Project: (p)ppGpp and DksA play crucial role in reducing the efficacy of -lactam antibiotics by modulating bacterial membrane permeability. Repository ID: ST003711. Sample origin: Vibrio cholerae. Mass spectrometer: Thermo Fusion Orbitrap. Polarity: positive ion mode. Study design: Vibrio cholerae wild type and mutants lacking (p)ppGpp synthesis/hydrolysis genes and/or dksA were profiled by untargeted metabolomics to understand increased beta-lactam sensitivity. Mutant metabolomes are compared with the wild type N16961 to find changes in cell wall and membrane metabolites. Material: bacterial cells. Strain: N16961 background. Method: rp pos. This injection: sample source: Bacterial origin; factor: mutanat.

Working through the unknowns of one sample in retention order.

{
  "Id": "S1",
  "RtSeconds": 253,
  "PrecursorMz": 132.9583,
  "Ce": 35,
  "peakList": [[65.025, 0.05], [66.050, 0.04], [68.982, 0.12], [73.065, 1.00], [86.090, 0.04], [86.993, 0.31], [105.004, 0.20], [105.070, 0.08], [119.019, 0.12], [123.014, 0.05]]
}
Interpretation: Unknown. The spectrum may be mixed.

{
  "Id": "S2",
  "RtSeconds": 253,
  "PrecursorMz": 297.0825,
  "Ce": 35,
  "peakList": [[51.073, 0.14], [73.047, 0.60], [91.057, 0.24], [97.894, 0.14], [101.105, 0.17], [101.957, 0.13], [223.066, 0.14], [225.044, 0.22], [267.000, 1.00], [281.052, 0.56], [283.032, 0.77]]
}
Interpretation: Probably not a sample metabolite as such: iron adduct ion, FeC10H25O4S+. The spectrum may be mixed.

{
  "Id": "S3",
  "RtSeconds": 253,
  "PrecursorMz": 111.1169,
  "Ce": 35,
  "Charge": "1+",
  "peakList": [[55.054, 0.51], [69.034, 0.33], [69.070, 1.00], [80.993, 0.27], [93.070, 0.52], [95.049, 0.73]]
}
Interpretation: Losses from the precursor: C3H6 to 69.070, C4H8 to 55.054. Composition C8H15+; not identified further. This scan alone may not settle the call.

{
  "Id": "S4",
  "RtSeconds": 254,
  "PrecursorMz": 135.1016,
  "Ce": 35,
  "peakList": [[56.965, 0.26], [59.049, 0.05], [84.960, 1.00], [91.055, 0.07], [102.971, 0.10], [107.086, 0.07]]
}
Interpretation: Best ion formula, uncertain: C6H15O3+. Much of the strong signal is not assigned to this ion. The spectrum may be mixed.

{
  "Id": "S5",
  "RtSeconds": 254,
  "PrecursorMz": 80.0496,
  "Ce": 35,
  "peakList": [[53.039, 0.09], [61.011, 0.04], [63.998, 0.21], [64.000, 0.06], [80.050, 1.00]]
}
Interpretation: Losses from the precursor: HCN to 53.039. Best ion formula, uncertain: C5H6N+.

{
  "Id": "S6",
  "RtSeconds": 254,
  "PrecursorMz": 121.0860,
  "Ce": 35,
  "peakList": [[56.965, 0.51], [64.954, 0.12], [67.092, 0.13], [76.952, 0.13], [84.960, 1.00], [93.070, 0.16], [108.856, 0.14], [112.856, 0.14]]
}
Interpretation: Best ion formula, uncertain: C5H13O3+. This scan alone may not settle the call. Much of the strong signal is not assigned to this ion. The spectrum may be mixed.

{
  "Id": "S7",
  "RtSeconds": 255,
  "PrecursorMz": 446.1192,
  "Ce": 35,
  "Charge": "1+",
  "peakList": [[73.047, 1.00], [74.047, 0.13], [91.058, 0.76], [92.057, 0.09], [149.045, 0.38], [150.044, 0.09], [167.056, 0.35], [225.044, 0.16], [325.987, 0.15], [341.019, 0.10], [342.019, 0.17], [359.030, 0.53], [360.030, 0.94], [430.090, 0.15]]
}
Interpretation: Reads as siloxane background ion.

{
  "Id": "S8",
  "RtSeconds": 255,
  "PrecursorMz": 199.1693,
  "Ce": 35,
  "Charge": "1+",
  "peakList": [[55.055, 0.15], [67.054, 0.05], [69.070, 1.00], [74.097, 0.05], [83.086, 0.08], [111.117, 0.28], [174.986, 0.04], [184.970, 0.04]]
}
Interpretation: Likely formula C12H22O2 ([M+H]+, ion C12H23O2+).

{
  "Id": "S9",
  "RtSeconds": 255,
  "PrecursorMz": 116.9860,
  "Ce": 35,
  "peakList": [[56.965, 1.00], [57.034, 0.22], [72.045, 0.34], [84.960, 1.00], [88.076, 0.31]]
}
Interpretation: Reads as inorganic or metal-containing ion. This scan alone may not settle the call.

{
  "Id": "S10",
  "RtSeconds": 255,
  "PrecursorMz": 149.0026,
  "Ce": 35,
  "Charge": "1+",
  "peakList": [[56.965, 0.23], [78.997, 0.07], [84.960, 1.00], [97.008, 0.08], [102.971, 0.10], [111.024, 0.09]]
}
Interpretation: Probably not a sample metabolite as such: calcium adduct ion, CaC5H5N2O+.

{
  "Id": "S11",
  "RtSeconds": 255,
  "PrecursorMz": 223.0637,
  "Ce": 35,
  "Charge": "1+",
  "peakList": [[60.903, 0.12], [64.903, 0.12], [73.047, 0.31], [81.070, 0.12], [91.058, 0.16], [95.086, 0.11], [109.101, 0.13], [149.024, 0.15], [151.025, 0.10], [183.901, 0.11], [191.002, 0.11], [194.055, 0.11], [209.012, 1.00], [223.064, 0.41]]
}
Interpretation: Reads as metal adduct ion.

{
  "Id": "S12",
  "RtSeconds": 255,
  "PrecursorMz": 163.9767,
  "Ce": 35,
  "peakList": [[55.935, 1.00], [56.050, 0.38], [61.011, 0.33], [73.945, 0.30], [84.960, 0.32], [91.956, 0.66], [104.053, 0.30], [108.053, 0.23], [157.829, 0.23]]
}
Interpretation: Reads as inorganic or metal-containing ion.

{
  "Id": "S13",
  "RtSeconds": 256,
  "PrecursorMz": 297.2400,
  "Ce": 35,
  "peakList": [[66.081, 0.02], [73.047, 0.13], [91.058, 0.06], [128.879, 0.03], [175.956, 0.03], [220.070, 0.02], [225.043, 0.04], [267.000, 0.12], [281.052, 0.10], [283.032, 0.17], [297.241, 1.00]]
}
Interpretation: Composition C16H34NaO3+; not identified further. Another ion of the same compound would help confirm this.

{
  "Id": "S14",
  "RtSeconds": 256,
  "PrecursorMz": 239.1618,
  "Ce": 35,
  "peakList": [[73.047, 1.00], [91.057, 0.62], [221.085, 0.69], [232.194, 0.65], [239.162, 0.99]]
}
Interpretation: Reads as siloxane background ion. This scan alone may not settle the call. The spectrum may be mixed.

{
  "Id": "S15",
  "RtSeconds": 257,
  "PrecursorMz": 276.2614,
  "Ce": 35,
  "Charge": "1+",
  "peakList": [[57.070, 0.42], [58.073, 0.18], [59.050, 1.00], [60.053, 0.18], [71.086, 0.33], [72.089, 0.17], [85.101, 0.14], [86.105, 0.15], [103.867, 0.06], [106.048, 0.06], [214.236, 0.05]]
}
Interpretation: Likely formula C16H34O3 ([M+H]+, ion C16H35O3+). What was isolated is the M+1 isotope of that ion.

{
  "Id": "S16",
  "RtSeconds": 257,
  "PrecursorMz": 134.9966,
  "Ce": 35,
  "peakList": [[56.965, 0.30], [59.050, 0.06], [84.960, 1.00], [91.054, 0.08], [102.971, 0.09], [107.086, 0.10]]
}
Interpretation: Probably not a sample metabolite as such: calcium adduct ion, CaC2H7O4+. The spectrum may be mixed.

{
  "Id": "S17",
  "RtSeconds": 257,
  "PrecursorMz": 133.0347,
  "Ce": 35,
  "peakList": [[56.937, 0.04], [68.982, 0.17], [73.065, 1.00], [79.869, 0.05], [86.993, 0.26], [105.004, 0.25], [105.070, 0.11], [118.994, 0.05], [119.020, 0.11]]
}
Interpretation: Probably not a sample metabolite as such: magnesium adduct ion, MgC3H9O4+. The spectrum may be mixed.

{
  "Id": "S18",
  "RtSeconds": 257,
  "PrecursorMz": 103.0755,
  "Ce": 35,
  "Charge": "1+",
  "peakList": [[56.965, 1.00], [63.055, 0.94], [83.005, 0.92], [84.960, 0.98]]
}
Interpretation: Likely formula C5H10O2 ([M+H]+, ion C5H11O2+). Much of the strong signal is not assigned to this ion.

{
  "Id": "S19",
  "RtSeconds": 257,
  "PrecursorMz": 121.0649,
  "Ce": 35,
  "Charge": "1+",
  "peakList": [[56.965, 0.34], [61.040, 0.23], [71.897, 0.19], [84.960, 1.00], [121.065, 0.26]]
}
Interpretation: Best ion formula, uncertain: C8H9O+. May be an in-source fragment. Much of the strong signal is not assigned to this ion. The spectrum may be mixed.

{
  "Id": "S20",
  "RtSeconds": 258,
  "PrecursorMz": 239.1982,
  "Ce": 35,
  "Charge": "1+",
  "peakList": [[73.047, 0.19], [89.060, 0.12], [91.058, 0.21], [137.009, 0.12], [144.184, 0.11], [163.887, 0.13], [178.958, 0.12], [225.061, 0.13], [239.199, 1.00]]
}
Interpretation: Reads as siloxane background ion. This scan alone may not settle the call.

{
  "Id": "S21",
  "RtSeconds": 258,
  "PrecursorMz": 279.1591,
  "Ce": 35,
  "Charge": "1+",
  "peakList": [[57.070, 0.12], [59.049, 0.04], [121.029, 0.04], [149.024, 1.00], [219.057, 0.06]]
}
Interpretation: Main product ions: 149.024 C8H5O3+, 57.070 C4H9+. Likely Dibutyl phthalate, CCCCOC(=O)c1ccccc1C(=O)OCCCC or a close isomer (C16H22O4, [M+H]+). Likely class: Benzene and substituted derivatives.
Candidates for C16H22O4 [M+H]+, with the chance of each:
Dibutyl phthalate, CCCCOC(=O)c1ccccc1C(=O)OCCCC (0.82)
Diisobutyl phthalate, CC(C)COC(=O)c1ccccc1C(=O)OCC(C)C (0.06)
other (0.12)

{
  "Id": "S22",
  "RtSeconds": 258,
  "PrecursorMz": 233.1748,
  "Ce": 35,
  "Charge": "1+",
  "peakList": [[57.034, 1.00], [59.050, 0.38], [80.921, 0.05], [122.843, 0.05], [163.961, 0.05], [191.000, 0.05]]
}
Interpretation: Best ion formula, uncertain: C12H25O4+.
Candidates, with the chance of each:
Tetrapropylene glycol, CC(O)COC(C)COC(C)COC(C)CO as [M+H-H2O]+ (0.05)
3-[3-(3-prop-2-enoxypropoxy)propoxy]propan-1-ol, C=CCOCCCOCCCOCCCO as [M+H]+ (0.05)
CC=COC(C)COCC(C)OCC(C)O as [M+H]+ (in silico) (0.03)
other (0.87)

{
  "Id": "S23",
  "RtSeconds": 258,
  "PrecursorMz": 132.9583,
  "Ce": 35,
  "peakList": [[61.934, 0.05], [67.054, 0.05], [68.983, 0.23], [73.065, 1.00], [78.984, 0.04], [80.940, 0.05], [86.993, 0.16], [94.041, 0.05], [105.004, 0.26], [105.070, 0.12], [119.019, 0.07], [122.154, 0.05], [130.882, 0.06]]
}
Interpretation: No confident match or formula. The spectrum may be mixed.

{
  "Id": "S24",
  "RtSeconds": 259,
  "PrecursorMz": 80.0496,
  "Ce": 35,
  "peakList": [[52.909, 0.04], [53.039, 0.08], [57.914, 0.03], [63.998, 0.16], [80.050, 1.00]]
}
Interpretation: Losses from the precursor: HCN to 53.039. Best ion formula, uncertain: C5H6N+.

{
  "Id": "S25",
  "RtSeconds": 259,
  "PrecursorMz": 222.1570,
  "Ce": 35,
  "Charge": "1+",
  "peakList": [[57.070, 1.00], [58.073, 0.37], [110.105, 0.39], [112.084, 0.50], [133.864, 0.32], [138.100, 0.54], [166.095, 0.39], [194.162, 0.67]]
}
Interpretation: Losses from the precursor: CO to 194.162, C4H8 to 166.095. Composition C14H21O2+; not identified further. What was isolated is the M+1 isotope of that ion.

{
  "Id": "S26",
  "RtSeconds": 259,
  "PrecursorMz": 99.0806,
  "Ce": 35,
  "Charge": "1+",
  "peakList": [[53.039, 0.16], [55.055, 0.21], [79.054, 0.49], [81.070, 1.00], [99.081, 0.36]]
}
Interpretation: Losses from the precursor: H2O to 81.070, C2H6O to 53.039. Likely formula C6H10O ([M+H]+, ion C6H11O+).
Candidates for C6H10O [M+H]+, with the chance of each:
Cyclohexanone, O=C1CCCCC1 (0.21)
3-methylcyclopentanone, CC1CCC(=O)C1 (0.08)
4-hexen-3-one, CC=CC(=O)CC (0.07)
other (0.64)

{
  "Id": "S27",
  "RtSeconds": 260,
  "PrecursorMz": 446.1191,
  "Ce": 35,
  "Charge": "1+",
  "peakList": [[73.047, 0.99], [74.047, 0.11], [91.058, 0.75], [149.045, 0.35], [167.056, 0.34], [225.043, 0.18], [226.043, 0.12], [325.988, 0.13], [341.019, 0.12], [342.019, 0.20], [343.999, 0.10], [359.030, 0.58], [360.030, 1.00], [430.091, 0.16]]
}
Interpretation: Reads as siloxane background ion.

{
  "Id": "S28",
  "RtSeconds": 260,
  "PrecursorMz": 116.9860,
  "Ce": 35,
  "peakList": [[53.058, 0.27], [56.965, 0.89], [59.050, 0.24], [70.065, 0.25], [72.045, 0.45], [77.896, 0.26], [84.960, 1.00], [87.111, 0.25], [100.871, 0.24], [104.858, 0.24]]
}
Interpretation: Reads as inorganic or metal-containing ion.

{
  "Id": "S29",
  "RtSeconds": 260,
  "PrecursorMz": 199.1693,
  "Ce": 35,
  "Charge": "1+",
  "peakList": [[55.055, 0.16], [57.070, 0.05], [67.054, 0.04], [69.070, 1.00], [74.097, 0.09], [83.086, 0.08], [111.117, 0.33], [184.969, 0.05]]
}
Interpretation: Likely formula C12H22O2 ([M+H]+, ion C12H23O2+).
